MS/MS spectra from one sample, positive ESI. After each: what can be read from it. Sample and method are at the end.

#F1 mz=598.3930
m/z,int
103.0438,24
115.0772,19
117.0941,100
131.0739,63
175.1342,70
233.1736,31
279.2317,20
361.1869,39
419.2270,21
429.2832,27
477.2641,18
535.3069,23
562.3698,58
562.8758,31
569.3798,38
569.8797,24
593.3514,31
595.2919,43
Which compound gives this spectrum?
Neutral losses: 2 H2O to 562.3698. Small ions: 115.0772 C6H11O2+. No confident formula. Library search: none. It comes off at 7.6 min.

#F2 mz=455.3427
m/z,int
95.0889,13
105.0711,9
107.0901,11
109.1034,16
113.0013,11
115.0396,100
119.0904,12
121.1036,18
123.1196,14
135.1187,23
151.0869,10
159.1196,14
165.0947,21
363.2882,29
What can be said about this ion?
Small ions: 135.1187 C10H15+, 115.0396 C5H7O3+, 105.0711 C8H9+. No confident formula. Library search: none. It comes off at 7.4 min.

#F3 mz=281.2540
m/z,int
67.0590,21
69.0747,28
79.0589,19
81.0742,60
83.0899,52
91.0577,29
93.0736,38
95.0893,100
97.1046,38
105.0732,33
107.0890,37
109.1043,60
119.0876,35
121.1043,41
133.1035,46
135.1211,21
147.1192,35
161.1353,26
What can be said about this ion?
No confident formula. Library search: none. It comes off at 6.9 min.

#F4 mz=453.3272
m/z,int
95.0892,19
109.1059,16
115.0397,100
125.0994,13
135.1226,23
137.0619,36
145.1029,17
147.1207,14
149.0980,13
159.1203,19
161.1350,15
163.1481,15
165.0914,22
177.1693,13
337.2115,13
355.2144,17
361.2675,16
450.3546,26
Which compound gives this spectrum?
Small ions: 149.0980 C10H13O+, 145.1029 C11H13+, 115.0397 C5H7O3+. No confident formula. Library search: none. It comes off at 7.0 min.

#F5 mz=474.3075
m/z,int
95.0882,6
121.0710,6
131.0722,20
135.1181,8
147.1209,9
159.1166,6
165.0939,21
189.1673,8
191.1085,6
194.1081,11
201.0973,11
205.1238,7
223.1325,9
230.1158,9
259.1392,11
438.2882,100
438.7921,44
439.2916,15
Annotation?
Neutral losses: 2 H2O to 438.2882. Small ions: 135.1181 C10H15+. No confident formula. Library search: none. It comes off at 7.2 min.

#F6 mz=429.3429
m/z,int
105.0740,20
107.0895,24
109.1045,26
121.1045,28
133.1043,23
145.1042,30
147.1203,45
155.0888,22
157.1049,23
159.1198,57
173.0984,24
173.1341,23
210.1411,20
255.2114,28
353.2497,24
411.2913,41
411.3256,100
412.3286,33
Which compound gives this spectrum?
Small ions: 173.1341 C13H17+. No confident formula. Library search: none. It comes off at 6.6 min.

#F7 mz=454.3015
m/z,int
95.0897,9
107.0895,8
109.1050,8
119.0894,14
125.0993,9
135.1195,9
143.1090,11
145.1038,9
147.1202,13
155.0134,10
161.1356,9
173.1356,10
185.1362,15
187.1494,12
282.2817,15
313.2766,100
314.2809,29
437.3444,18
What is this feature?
Small ions: 143.1090 C8H15O2+. No confident formula. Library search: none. It comes off at 6.7 min.

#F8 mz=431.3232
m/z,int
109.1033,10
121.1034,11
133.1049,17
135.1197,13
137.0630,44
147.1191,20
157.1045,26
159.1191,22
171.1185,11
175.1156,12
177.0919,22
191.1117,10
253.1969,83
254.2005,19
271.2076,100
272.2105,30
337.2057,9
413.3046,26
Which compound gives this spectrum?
Small ions: 171.1185 C13H15+, 121.1034 C9H13+, 109.1033 C8H13+. No confident formula. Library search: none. It comes off at 7.0 min.

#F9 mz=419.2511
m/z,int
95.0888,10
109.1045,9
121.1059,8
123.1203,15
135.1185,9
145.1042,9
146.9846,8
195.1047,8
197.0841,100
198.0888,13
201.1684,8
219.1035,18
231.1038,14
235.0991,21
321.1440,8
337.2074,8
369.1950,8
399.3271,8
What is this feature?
Small ions: 135.1185 C10H15+. No confident formula. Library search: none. It comes off at 7.0 min.

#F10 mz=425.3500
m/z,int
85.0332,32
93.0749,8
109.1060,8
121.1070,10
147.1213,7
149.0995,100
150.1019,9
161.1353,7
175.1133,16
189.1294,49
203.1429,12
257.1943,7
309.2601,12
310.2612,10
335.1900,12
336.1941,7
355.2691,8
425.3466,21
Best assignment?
No confident formula. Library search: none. It comes off at 6.8 min.

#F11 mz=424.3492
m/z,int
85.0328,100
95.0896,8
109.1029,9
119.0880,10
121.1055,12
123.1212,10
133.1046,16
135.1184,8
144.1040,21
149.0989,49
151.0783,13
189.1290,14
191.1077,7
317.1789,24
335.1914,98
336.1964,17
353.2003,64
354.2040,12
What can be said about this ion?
Small ions: 144.1040 C7H14NO2+, 135.1184 C10H15+, 109.1029 C8H13+. No confident formula. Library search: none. It comes off at 6.7 min.

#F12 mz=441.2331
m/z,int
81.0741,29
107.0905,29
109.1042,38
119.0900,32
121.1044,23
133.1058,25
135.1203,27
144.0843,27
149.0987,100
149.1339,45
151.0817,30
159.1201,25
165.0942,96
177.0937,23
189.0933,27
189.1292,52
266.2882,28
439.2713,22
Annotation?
Small ions: 149.1339 C11H17+. No confident formula. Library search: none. It comes off at 7.0 min.

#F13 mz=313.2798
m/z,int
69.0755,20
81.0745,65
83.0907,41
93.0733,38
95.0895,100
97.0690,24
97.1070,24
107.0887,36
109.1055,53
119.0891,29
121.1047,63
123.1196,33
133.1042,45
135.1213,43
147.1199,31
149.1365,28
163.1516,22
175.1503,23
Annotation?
No confident formula. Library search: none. It comes off at 7.8 min.

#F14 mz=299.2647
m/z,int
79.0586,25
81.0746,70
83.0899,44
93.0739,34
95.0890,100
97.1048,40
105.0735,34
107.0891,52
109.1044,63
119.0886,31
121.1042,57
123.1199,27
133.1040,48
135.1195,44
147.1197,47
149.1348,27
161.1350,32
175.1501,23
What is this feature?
No confident formula. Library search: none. It comes off at 6.9 min.

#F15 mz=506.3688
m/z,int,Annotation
86.1009,27,
104.1110,100,
105.1121,9,
107.0877,6,C8H11+
109.1055,7,
123.1212,5,
125.0030,44,
131.0741,25,
149.1337,6,C11H17+
166.0656,7,C12H8N+
181.0292,17,
184.0760,94,
185.0805,11,
240.0999,31,C8H19NO5P+
339.2923,12,C21H39O3+
503.3297,14,
504.2969,7,
504.3315,11,
Best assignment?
The ion is C26H53NO6P+. It comes off at 7.1 min.

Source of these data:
Organism: Mus musculus
Mass spectrometer: impact
Sample: latitude and longitude as deposited: 32.84 N, 117.26 W; infection phase: post; health: Chagas disease (infected); extract: 50% methanol; time: day 64 post-infection; treatment: Trypanosoma cruzi infection (CL+Luc); method: LC-MS C18 positive ESI, maXis Impact; material: feces
